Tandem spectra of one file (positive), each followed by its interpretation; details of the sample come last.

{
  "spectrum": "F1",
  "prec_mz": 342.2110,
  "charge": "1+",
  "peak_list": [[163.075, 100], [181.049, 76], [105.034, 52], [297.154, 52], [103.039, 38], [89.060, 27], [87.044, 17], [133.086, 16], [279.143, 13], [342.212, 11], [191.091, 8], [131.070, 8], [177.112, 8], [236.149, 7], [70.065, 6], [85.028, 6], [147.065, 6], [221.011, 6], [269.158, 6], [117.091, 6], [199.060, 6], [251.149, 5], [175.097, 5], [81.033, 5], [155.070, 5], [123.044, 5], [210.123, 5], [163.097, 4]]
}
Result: Likely formula C14H28O8 ([M+NH4]+, ion C14H32NO8+). Retention time: 35 s.
Fragment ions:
  81.033 C5H5O+
  85.028 C4H5O2+
  87.044 C4H7O2+
  89.060 C4H9O2+
  103.039 C4H7O3+
  105.034 C7H5O+
  117.091 C6H13O2+
  123.044 C7H7O2+
  131.070 C6H11O3+
  133.086 C6H13O3+
  147.065 C6H11O4+
  155.070 C8H11O3+
  163.075 C10H11O2+
  163.097 C7H15O4+
  175.097 C8H15O4+
  177.112 C8H17O4+
  181.049 C9H9O4+
  236.149 C10H22NO5+
  251.149 C11H23O6+
  269.158 C11H25O7+
  279.143 C12H23O7+
  297.154 C12H25O8+
  342.212 C14H32NO8+ (precursor)
Chance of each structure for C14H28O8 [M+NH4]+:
  CCOC(=O)COCCOCCOCCOCCOCCO (12%)
  none of these (88%)

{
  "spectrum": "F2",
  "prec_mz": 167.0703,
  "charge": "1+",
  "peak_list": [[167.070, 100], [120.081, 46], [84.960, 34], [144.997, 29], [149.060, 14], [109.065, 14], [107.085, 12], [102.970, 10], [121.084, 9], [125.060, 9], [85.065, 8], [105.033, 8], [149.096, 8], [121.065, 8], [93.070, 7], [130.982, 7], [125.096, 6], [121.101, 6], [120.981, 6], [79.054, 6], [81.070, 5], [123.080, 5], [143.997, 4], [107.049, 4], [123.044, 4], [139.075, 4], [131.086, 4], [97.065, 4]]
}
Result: Losses from the precursor: H2O to 149.060, C2H2O to 125.060, CH2O2 to 121.065, C2H2O3 to 93.070. Small ions: 139.075 C8H11O2+, 125.060 C7H9O2+, 123.080 C8H11O+, 123.044 C7H7O2+, 121.065 C8H9O+, 109.065 C7H9O+, 107.085 C8H11+, 107.049 C7H7O+, 97.065 C6H9O+, 93.070 C7H9+, 85.065 C5H9O+, 81.070 C6H9+, 79.054 C6H7+. Retention time: 35 s.

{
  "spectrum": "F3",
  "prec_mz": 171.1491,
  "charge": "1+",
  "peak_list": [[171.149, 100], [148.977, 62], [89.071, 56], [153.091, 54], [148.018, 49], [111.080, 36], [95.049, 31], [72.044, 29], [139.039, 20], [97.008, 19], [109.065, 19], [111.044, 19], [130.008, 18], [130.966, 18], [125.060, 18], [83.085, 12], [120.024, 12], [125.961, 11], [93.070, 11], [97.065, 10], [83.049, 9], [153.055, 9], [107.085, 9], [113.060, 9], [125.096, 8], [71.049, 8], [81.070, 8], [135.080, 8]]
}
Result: Ion formula probably C9H19N2O+. This scan alone may not settle the call. Much of the strong signal is not assigned to this ion. Retention time: 35 s.

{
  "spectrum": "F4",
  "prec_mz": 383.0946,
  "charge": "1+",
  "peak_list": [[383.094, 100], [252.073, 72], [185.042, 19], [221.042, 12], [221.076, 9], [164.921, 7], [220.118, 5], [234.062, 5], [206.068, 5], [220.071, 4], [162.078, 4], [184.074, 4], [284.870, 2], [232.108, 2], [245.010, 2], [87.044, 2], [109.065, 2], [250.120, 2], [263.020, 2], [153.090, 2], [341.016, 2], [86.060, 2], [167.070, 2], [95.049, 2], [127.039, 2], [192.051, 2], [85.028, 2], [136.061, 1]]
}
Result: Ion formula probably C15H20NaO10+. This scan alone may not settle the call. Retention time: 35 s.

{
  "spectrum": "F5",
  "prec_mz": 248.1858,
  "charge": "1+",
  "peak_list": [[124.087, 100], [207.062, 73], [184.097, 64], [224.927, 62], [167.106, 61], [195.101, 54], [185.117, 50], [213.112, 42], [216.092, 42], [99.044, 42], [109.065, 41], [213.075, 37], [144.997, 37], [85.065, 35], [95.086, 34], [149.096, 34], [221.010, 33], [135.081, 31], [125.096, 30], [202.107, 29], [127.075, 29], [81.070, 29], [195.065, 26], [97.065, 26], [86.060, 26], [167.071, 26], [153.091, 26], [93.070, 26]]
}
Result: Ion formula probably C12H26NO4+. Retention time: 39 s.
Fragment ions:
  81.070 C6H9+
  85.065 C5H9O+
  93.070 C7H9+
  95.086 C7H11+
  97.065 C6H9O+
  99.044 C5H7O2+
  109.065 C7H9O+
  125.096 C8H13O+
  127.075 C7H11O2+
  135.081 C9H11O+
  149.096 C10H13O+
  153.091 C9H13O2+
  167.106 C10H15O2+
  185.117 C10H17O3+

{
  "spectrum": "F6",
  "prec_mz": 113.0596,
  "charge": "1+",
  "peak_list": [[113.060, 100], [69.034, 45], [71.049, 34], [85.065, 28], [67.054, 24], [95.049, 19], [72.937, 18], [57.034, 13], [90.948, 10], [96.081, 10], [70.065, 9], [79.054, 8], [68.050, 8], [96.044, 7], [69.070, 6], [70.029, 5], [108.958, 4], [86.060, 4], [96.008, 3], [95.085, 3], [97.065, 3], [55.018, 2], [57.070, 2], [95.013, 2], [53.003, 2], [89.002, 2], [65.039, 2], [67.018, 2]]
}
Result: Losses from the precursor: H2O to 95.049, CO to 85.065, C2H2O to 71.049, CH2O2 to 67.054. Small ions: 97.065 C6H9O+, 95.049 C6H7O+, 85.065 C5H9O+, 79.054 C6H7+, 71.049 C4H7O+, 70.029 C3H4NO+, 69.070 C5H9+, 69.034 C4H5O+, 68.050 C4H6N+, 67.054 C5H7+, 57.034 C3H5O+. Retention time: 39 s.

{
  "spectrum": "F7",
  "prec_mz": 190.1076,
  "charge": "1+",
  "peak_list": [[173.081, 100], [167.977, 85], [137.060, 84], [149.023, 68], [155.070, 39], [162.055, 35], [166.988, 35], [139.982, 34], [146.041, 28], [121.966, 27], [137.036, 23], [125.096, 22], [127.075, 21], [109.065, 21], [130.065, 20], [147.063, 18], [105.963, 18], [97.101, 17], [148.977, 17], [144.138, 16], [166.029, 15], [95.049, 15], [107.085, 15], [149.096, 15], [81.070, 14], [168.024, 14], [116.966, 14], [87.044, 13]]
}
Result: Likely formula C8H12O4 ([M+NH4]+, ion C8H16NO4+). Much of the strong signal is not assigned to this ion. Retention time: 39 s.

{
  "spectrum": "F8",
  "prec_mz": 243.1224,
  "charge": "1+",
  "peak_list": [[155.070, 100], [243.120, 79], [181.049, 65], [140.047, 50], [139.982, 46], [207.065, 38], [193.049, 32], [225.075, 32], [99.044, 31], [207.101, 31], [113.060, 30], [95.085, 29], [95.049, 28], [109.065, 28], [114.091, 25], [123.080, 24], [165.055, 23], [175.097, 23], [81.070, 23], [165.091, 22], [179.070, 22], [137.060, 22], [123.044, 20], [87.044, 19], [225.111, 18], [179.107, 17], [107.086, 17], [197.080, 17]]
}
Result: Losses from the precursor: H2O to 225.111, 2 H2O to 207.101, CH2O2 + H2O to 179.107, C6H10O5 to 81.070. Small ions: 155.070 C8H11O3+, 137.060 C8H9O2+, 123.080 C8H11O+, 123.044 C7H7O2+, 114.091 C6H12NO+, 113.060 C6H9O2+, 109.065 C7H9O+, 107.086 C8H11+, 99.044 C5H7O2+, 95.085 C7H11+, 95.049 C6H7O+, 87.044 C4H7O2+, 81.070 C6H9+. Retention time: 40 s.

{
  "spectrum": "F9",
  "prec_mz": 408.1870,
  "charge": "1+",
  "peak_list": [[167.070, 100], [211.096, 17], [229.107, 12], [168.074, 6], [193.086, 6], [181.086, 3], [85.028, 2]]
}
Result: Tentatively COc1cc(CC(O)CO)cc(OC)c1OC1OC(CO)C(O)C(O)C1O or a related isomer (C17H26O10, [M+NH4]+). Retention time: 41 s.
Fragment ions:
  167.070 C9H11O3+
  193.086 C11H13O3+
  211.096 C11H15O4+
  229.107 C11H17O5+
Chance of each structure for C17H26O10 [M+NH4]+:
  COc1cc(CC(O)CO)cc(OC)c1OC1OC(CO)C(O)C(O)C1O (53%)
  Todatriol glucoside, COc1cc(CC(O)COC2OC(CO)C(O)C(O)C2O)cc(O)c1OC (10%)
  COc1cc(CC(O)COC2OC(CO)C(O)C(O)C2O)cc(OC)c1O (6%)
  none of these (31%)

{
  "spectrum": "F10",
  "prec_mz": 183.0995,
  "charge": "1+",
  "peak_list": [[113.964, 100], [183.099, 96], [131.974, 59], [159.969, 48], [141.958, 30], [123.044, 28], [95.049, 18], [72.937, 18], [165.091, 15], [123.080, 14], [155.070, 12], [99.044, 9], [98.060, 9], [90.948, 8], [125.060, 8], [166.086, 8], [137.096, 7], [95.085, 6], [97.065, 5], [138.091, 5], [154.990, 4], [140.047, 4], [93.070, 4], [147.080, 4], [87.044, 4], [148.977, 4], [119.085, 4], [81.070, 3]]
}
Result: Ion formula probably C6H11N6O+. This scan alone may not settle the call. Much of the strong signal is not assigned to this ion. Retention time: 41 s.

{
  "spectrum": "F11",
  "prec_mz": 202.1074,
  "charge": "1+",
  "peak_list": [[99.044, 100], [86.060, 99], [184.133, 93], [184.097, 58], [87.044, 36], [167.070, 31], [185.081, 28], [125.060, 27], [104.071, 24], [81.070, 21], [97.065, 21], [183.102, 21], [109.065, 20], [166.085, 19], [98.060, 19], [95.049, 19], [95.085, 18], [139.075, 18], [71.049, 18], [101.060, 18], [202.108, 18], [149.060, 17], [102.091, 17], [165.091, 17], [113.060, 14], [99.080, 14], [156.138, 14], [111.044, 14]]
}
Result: Likely 4-(4-oxopentanoylamino)butanoic acid, CC(=O)CCC(=O)NCCCC(=O)O (C9H15NO4, [M+H]+). Retention time: 43 s.
Fragment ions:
  71.049 C4H7O+ from *CCC(C)=O
  81.070 C6H9+
  86.060 C4H8NO+
  87.044 C4H7O2+ from *CCCC(=O)O
  95.049 C6H7O+
  95.085 C7H11+
  97.065 C6H9O+
  98.060 C5H8NO+
  99.044 C5H7O2+ from *C(=O)CCC(C)=O
  99.080 C6H11O+
  101.060 C5H9O2+ from *C(=O)CCC(C)=O
  102.091 C5H12NO+
  104.071 C4H10NO2+ from *NCCCC(=O)O
  109.065 C7H9O+
  111.044 C6H7O2+
  113.060 C6H9O2+
  125.060 C7H9O2+
  139.075 C8H11O2+
  149.060 C9H9O2+
  166.085 C9H12NO2+
  167.070 C9H11O3+
  184.097 C9H14NO3+
  185.081 C9H13O4+
  202.108 C9H16NO4+ (precursor)
Chance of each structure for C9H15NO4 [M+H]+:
  4-(4-oxopentanoylamino)butanoic acid, CC(=O)CCC(=O)NCCCC(=O)O (72%)
  none of these (28%)

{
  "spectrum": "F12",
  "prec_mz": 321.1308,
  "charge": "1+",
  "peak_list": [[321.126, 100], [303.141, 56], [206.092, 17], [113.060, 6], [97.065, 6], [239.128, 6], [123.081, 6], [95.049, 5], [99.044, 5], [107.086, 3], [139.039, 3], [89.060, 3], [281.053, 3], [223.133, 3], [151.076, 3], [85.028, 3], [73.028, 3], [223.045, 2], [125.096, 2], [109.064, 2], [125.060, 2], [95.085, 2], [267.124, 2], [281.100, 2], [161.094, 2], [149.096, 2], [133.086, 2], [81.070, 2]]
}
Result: Small ions: 139.039 C7H7O3+, 123.081 C8H11O+, 113.060 C6H9O2+, 107.086 C8H11+, 99.044 C5H7O2+, 97.065 C6H9O+, 95.049 C6H7O+, 89.060 C4H9O2+. Retention time: 43 s.

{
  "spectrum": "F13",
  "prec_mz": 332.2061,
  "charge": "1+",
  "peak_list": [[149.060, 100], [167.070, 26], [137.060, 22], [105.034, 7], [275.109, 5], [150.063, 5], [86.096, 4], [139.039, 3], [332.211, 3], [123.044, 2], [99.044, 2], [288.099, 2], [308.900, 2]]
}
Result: Likely formula C16H26O6 ([M+NH4]+, ion C16H30NO6+). This scan alone may not settle the call. Retention time: 44 s.
Fragment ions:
  105.034 C7H5O+
  137.060 C8H9O2+
  149.060 C9H9O2+
  167.070 C9H11O3+

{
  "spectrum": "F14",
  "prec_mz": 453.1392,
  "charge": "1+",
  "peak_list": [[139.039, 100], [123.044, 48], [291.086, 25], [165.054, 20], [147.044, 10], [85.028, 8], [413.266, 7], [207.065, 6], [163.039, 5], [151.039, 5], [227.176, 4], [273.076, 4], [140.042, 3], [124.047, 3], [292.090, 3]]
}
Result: Tentatively Catechin 7-O-glucopyranoside, OCC1OC(Oc2cc(O)c3c(c2)OC(c2ccc(O)c(O)c2)C(O)C3)C(O)C(O)C1O or a related isomer (C21H24O11, [M+H]+). Retention time: 44 s.
Fragment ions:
  85.028 C4H5O2+
  123.044 C7H7O2+
  139.039 C7H7O3+
  147.044 C9H7O2+
  151.039 C8H7O3+
  163.039 C9H7O3+
  165.054 C9H9O3+
  207.065 C11H11O4+
  291.086 C15H15O6+
Chance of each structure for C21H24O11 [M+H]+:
  Catechin 7-O-glucopyranoside, OCC1OC(Oc2cc(O)c3c(c2)OC(c2ccc(O)c(O)c2)C(O)C3)C(O)C(O)C1O (50%)
  Catechin-5-O-glucoside, OCC1OC(Oc2cc(O)cc3c2CC(O)C(c2ccc(O)c(O)c2)O3)C(O)C(O)C1O (17%)
  Catechin 4'-O-glucopyranoside, OCC1OC(Oc2ccc(C3Oc4cc(O)cc(O)c4CC3O)cc2O)C(O)C(O)C1O (7%)
  Catechin 3'-glucoside, OCC1OC(Oc2cc(C3Oc4cc(O)cc(O)c4CC3O)ccc2O)C(O)C(O)C1O (5%)
  none of these (21%)

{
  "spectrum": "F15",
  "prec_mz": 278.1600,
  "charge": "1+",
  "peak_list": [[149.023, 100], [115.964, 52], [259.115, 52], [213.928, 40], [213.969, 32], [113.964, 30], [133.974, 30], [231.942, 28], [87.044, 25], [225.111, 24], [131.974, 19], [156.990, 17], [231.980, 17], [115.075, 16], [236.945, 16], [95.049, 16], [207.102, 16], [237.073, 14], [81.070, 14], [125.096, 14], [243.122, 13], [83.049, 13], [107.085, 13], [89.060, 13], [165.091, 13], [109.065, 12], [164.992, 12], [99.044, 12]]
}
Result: Likely formula C12H20O6 ([M+NH4]+, ion C12H24NO6+). This scan alone may not settle the call. Retention time: 44 s.
Fragment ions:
  81.070 C6H9+
  83.049 C5H7O+
  87.044 C4H7O2+
  89.060 C4H9O2+
  95.049 C6H7O+
  99.044 C5H7O2+
  107.085 C8H11+
  109.065 C7H9O+
  115.075 C6H11O2+
  125.096 C8H13O+
  149.023 C8H5O3+
  165.091 C10H13O2+
  207.102 C12H15O3+
  225.111 C12H17O4+
  243.122 C12H19O5+

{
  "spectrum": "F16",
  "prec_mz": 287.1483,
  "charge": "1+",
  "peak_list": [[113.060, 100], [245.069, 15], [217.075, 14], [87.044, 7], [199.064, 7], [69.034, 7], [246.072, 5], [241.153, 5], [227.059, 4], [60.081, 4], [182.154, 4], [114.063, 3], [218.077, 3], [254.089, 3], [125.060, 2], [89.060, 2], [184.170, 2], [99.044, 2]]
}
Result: [M+H]+ of C14H22O6; best candidate, uncertain: C=C(C)C(=O)OCCOCCOCCOC(=O)C(=C)C. Retention time: 45 s.
Fragment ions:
  69.034 C4H5O+
  87.044 C4H7O2+
  113.060 C6H9O2+
Chance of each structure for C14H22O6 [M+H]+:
  C=C(C)C(=O)OCCOCCOCCOC(=O)C(=C)C (52%)
  CC=CC(=O)OCCOCCOCCOC(=O)C=CC (3%)
  none of these (45%)

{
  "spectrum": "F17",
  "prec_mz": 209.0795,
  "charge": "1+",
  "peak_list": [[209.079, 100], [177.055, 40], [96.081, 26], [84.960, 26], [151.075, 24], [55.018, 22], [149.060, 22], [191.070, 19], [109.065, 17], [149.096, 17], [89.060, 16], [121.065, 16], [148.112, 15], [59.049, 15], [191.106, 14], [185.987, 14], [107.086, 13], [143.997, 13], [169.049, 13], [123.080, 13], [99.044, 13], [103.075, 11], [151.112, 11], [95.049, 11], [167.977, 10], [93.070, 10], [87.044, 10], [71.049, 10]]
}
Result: Losses from the precursor: H2O to 191.070, CH4O to 177.055. Small ions: 169.049 C8H9O4+, 151.075 C9H11O2+, 149.096 C10H13O+, 123.080 C8H11O+, 121.065 C8H9O+, 109.065 C7H9O+, 107.086 C8H11+, 103.075 C5H11O2+, 99.044 C5H7O2+, 95.049 C6H7O+, 93.070 C7H9+, 89.060 C4H9O2+, 87.044 C4H7O2+, 71.049 C4H7O+, 59.049 C3H7O+, 55.018 C3H3O+. Retention time: 46 s.

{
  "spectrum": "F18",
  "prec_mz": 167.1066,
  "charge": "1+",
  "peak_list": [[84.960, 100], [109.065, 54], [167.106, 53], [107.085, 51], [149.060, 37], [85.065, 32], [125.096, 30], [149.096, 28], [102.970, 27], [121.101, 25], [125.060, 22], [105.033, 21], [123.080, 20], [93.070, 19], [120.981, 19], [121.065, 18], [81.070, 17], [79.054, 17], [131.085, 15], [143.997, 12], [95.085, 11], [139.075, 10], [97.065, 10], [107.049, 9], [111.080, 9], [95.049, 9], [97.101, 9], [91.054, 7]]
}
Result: Likely formula C10H14O2 ([M+H]+, ion C10H15O2+). Retention time: 48 s.
Fragment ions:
  79.054 C6H7+
  81.070 C6H9+
  85.065 C5H9O+
  91.054 C7H7+
  93.070 C7H9+
  95.049 C6H7O+
  95.085 C7H11+
  97.065 C6H9O+
  97.101 C7H13+
  105.033 C7H5O+
  107.049 C7H7O+
  107.085 C8H11+
  109.065 C7H9O+
  111.080 C7H11O+
  121.065 C8H9O+
  121.101 C9H13+
  123.080 C8H11O+
  125.060 C7H9O2+
  125.096 C8H13O+
  131.085 C10H11+
  139.075 C8H11O2+
  149.096 C10H13O+
  167.106 C10H15O2+ (precursor)

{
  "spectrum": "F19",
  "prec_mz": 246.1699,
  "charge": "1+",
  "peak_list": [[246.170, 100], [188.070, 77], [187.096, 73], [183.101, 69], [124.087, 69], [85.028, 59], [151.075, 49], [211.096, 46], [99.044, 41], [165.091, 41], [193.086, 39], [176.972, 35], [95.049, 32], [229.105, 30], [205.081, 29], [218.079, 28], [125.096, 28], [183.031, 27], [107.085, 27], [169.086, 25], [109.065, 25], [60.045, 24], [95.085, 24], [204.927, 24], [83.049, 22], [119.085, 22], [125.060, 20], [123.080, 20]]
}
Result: Ion formula probably C12H24NO4+. Retention time: 48 s.
Fragment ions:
  60.045 C2H6NO+
  83.049 C5H7O+
  85.028 C4H5O2+
  95.049 C6H7O+
  95.085 C7H11+
  99.044 C5H7O2+
  107.085 C8H11+
  109.065 C7H9O+
  119.085 C9H11+
  123.080 C8H11O+
  125.060 C7H9O2+
  125.096 C8H13O+
  151.075 C9H11O2+
  165.091 C10H13O2+
  169.086 C9H13O3+
  183.101 C10H15O3+
  187.096 C9H15O4+
  246.170 C12H24NO4+ (precursor)

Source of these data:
Source given for the study: built environment
Instrument: Q Exactive
Preparation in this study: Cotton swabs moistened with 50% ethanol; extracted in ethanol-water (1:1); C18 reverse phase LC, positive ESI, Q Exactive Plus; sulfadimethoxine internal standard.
Surface location: floor_by_exit
Setting: teaching building
Extract: 50% ethanol
Method: C18 positive ESI Q Exactive Plus
Material: rubber surface swab
Data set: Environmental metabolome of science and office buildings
